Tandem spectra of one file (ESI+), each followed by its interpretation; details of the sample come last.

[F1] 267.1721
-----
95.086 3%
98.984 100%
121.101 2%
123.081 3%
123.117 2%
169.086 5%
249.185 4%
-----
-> Likely Tributyl phosphate, CCCCOP(=O)(OCCCC)OCCCC or a close isomer (C12H27O4P, [M+H]+). (p = 0.75). Retention time: 716 s.
Possible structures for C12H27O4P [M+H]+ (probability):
34% Tributyl phosphate, CCCCOP(=O)(OCCCC)OCCCC
66% none of these
Fragment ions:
98.984: H4O4P+

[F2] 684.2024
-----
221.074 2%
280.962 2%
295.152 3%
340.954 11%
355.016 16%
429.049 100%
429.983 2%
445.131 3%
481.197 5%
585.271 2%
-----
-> Likely siloxane background ion. This scan alone may not settle the call. (p = 0.93). Retention time: 723 s.

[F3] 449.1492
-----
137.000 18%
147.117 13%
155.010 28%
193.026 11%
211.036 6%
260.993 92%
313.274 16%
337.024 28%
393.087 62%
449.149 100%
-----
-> Mass differences fit C4H8 to 393.087. By mass alone: 147.117 C11H15+. Retention time: 728 s.

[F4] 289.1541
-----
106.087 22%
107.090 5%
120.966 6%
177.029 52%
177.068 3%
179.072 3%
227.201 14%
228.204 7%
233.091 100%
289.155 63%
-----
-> Ion C12H27NaO4P+, likely [M+Na]+ of C12H27O4P; structure open. Likely class: Organic phosphoric acids and derivatives. (p = 0.90). Retention time: 729 s.
Possible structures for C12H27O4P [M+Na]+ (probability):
26% Triisobutyl phosphate, CC(C)COP(=O)(OCC(C)C)OCC(C)C
25% Tributyl phosphate, CCCCOP(=O)(OCCCC)OCCCC
49% none of these
Fragment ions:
289.155: C12H27NaO4P+ precursor
233.091: C8H19NaO4P+ (loss of C4H8)
177.029: C4H11NaO4P+

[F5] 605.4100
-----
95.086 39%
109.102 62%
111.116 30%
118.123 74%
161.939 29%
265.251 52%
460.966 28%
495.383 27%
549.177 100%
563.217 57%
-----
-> By mass alone: 118.123 C6H16NO+, 111.116 C8H15+, 109.102 C8H13+, 95.086 C7H11+. Retention time: 753 s.

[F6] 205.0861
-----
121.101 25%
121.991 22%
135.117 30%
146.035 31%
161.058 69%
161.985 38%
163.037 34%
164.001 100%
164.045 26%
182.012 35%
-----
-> Unassigned. Retention time: 764 s.

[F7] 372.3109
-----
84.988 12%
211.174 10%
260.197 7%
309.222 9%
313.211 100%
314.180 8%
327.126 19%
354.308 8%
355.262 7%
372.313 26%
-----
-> Composition C21H42NO4+; not identified further. This scan alone may not settle the call. Some main peaks are unassigned, so the spectrum may be mixed. Retention time: 773 s.

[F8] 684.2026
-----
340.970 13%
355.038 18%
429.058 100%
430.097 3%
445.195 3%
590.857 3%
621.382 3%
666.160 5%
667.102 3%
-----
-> Likely siloxane background ion. This scan alone may not settle the call. (p = 0.93). Retention time: 800 s.

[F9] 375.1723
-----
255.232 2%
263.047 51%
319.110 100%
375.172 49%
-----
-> Mass differences fit C4H8 to 319.110. Candidate ion formulas, none certain: C21H28O4P+ (87% of fragment height). The first would be C21H27O4P as [M+H]+. Under C21H28O4P+: fragments: 319.110 C17H20O4P+, 263.047 C13H12O4P+. Retention time: 804 s.

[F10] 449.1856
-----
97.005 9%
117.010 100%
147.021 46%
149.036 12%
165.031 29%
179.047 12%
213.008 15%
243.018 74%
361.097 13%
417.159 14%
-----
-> Best ion formula, uncertain: C20H35O7P2+. (p = 0.58). Retention time: 811 s.
Fragment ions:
417.159: C19H31O6P2+ (loss of CH4O)
361.097: C15H23O6P2+ (loss of C5H12O)
243.018: C6H13O6P2+
213.008: C5H11O5P2+
179.047: C6H12O4P+
165.031: C5H10O4P+
149.036: C5H10O3P+
147.021: C5H8O3P+
97.005: CH6O3P+

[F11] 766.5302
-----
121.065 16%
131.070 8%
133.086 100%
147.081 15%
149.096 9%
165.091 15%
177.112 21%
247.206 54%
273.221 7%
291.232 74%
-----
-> Tentatively CCCCCCCCCc1ccc(OCCOCCOCCOCCOCCOCCOCCOCCOCCOCCOCCOCCO)cc1 or a related isomer (C39H72O13, [M+NH4]+). Likely class: Phenol ethers. (p = 0.53). Retention time: 859 s.
Possible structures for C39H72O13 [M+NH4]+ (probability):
20% CCCCCCCCCc1ccc(OCCOCCOCCOCCOCCOCCOCCOCCOCCOCCOCCOCCO)cc1
4% CCC(C)CCC(CC)c1ccc(OCCOCCOCCOCCOCCOCCOCCOCCOCCOCCOCCOCCO)cc1
3% CCCCCCC(C)(C)c1ccc(OCCOCCOCCOCCOCCOCCOCCOCCOCCOCCOCCOCCO)cc1
73% none of these
Fragment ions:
291.232: C19H31O2+
273.221: C19H29O+
247.206: C17H27O+
177.112: C8H17O4+
165.091: C10H13O2+
149.096: C10H13O+
147.081: C10H11O+
133.086: C6H13O3+
131.070: C6H11O3+
121.065: C8H9O+

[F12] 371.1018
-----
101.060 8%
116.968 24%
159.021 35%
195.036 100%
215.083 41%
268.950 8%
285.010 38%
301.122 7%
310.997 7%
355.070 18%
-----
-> Likely siloxane background ion. This scan alone may not settle the call. (p = 0.93). Retention time: 875 s.

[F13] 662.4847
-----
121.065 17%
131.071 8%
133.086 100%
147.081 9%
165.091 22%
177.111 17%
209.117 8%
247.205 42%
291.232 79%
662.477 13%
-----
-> Ion C35H68NO10+, likely [M+NH4]+ of C35H64O10; structure open. (p = 0.84). Retention time: 901 s.
Possible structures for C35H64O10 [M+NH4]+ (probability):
18% CCCCCCCCCc1ccc(OCCOCCOCCOCCOCCOCCOCCOCCOCCOCC)cc1
4% CCCCCCCCCCCc1ccc(OCCOCCOCCOCCOCCOCCOCCOCCOCCO)cc1 (in silico)
78% none of these
Fragment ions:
291.232: C19H31O2+
247.205: C17H27O+
209.117: C12H17O3+
165.091: C10H13O2+
147.081: C10H11O+
131.071: C6H11O3+
121.065: C8H9O+

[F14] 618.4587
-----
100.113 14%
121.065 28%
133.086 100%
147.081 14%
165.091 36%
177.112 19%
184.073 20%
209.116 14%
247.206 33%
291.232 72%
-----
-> By mass alone: 100.113 C6H14N+. Candidate ion formulas, none certain: C33H64NO9+ (94% of fragment height). Retention time: 903 s.

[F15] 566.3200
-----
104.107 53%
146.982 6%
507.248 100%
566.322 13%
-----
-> Likely the lipid LPC 20:4 (C28H50NO7P, [M+Na]+). (p = 0.89). Retention time: 913 s.
Fragment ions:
566.322: C28H50NNaO7P+ precursor
507.248: C25H41NaO7P+ (loss of C3H9N)
146.982: C2H5NaO4P+
104.107: C5H14NO+

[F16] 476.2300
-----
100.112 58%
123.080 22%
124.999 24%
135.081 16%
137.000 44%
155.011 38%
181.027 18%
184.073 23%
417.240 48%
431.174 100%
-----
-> Mass differences fit C2H7N to 431.174. Candidate ion formulas, none certain: C26H35KN3O3+ (77% of fragment height). The first would be C26H35N3O3 as [M+K]+. Under C26H35KN3O3+: main product ions: 431.174 C24H28KN2O3+, 184.073 C7H15KNO2+, 155.011 C5H8KO3+, 137.000 C5H6KO2+, 135.081 C9H11O+, 124.999 C4H6KO2+, 100.112 C6H14N+. Retention time: 916 s.

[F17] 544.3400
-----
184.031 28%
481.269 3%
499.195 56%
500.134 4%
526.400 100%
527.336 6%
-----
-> Composition C28H51NO7P+; not identified further. This scan alone may not settle the call. Some main peaks are unassigned, so the spectrum may be mixed. Retention time: 986 s.

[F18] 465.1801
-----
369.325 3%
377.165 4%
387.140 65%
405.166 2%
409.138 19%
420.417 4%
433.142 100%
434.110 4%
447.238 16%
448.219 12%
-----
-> Candidate ion formulas, none certain: C29H25N2O4+ (39% of fragment height). Retention time: 1000 s.

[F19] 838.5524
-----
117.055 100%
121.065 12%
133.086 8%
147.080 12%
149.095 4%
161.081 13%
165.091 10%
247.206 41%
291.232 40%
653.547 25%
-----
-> Tentatively CCCCCCCCCc1ccc(OCCOCCOCCOCCOCCOCCOCCOCCOCCOCCOCCOCCOCC(=O)OC)cc1 or a related isomer (C42H76O15, [M+NH4]+). Likely class: Phenol ethers. (p = 0.52). Retention time: 1014 s.
Possible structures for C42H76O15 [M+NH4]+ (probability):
40% CCCCCCCCCc1ccc(OCCOCCOCCOCCOCCOCCOCCOCCOCCOCCOCCOCCOCC(=O)OC)cc1
22% CCCCCCCCCc1ccc(OCCOCCOCCOCCOCCOCCOCCOCCOCCOCCOCCOCCOCCC(=O)O)cc1
38% none of these
Fragment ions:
291.232: C19H31O2+
247.206: C17H27O+
165.091: C10H13O2+
161.081: C7H13O4+
147.080: C10H11O+
133.086: C6H13O3+
121.065: C8H9O+
117.055: C5H9O3+

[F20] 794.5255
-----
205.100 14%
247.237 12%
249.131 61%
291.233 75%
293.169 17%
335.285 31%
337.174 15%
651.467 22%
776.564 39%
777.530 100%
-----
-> Composition C40H76NO14+; not identified further. This scan alone may not settle the call. Retention time: 1019 s.

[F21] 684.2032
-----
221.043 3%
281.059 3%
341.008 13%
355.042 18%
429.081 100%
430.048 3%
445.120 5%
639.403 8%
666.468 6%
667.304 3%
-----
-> Likely siloxane background ion. This scan alone may not settle the call. (p = 0.93). Retention time: 1036 s.

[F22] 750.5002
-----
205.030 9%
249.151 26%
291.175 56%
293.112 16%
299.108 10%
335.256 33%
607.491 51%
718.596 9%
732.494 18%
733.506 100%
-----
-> Composition C38H72NO13+; not identified further. Likely class: Phenol ethers. This scan alone may not settle the call. (p = 0.96). Retention time: 1037 s.
Fragment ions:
732.494: C38H70NO12+ (loss of H2O)
607.491: C37H67O6+
299.108: C21H15O2+
291.175: C21H23O+
249.151: C18H19N+•

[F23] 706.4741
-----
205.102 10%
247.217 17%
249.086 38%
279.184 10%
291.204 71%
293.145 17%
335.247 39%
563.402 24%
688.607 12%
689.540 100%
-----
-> Best ion formula, uncertain: C36H68NO12+. This scan alone may not settle the call. (p = 0.87). Retention time: 1060 s.
Fragment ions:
335.247: C20H33NO3+•
279.184: C16H25NO3+•
205.102: C16H13+

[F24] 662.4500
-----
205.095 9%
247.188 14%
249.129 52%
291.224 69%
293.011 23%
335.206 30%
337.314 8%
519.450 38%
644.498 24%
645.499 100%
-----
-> Composition C34H64NO11+; not identified further. This scan alone may not settle the call. Some main peaks are unassigned, so the spectrum may be mixed. Retention time: 1079 s.

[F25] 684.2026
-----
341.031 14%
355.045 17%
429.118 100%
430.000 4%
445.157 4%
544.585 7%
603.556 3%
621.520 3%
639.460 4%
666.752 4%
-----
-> Likely siloxane background ion. This scan alone may not settle the call. (p = 0.93). Retention time: 1106 s.

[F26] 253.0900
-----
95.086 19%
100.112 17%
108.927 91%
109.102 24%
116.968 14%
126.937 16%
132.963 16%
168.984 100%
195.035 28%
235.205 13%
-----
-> By mass alone: 109.102 C8H13+, 95.086 C7H11+. Retention time: 1112 s.

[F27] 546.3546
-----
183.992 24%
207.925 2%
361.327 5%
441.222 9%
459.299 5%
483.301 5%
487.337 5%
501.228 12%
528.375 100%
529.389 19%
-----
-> Composition C28H53NO7P+; not identified further. This scan alone may not settle the call. Some main peaks are unassigned, so the spectrum may be mixed. Retention time: 1118 s.

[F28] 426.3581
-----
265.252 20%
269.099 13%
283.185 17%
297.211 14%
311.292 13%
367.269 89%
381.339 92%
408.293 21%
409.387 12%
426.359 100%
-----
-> Best ion formula, uncertain: C25H48NO4+. This scan alone may not settle the call. Retention time: 1132 s.

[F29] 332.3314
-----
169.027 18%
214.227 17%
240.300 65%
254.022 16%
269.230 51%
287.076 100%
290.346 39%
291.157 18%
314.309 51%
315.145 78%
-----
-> Composition C23H42N+; not identified further. This scan alone may not settle the call. Some main peaks are unassigned, so the spectrum may be mixed. Retention time: 1133 s.

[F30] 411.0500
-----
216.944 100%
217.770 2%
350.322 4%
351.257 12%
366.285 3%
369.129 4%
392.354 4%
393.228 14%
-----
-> Candidate ion formulas, none certain: C16H15N2O9S+ (36% of fragment height). Retention time: 1137 s.

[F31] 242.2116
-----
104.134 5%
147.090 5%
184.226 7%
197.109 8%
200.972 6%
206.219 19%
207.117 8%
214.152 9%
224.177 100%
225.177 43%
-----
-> Best ion formula, uncertain: C14H28NO2+. (p = 0.84). Retention time: 1138 s.
Possible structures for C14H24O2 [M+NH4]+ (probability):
12% geranyl isobutyrate, CC(C)=CCCC(C)=CCOC(=O)C(C)C
8% Neryl butyrate, CCCC(=O)OCC=C(C)CCC=C(C)C
4% 1,5-Dimethyl-1-vinylhex-4-enyl isobutyrate, C=CC(C)(CCC=C(C)C)OC(=O)C(C)C
76% none of these

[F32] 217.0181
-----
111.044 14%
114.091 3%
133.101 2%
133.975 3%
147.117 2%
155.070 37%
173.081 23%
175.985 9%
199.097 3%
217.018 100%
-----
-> Unassigned. Retention time: 1141 s.

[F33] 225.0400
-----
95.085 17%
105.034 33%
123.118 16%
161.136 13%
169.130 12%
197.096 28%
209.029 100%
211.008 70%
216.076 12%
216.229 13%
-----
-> Not annotated. Retention time: 1168 s.

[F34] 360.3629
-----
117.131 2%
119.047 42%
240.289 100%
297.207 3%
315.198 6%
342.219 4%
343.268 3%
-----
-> Best ion formula, uncertain: C25H46N+. Some main peaks are unassigned, so the spectrum may be mixed. Retention time: 1171 s.

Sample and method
Sample origin: Mus musculus
Acquired on: LTQ Orbitrap Velos
Study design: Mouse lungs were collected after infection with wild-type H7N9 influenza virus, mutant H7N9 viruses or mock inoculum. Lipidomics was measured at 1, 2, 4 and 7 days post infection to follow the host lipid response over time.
Sample metadata: time: 4 days; material: lung; method: lipidomics LC-MS/MS positive mode, LTQ Orbitrap Velos
Study: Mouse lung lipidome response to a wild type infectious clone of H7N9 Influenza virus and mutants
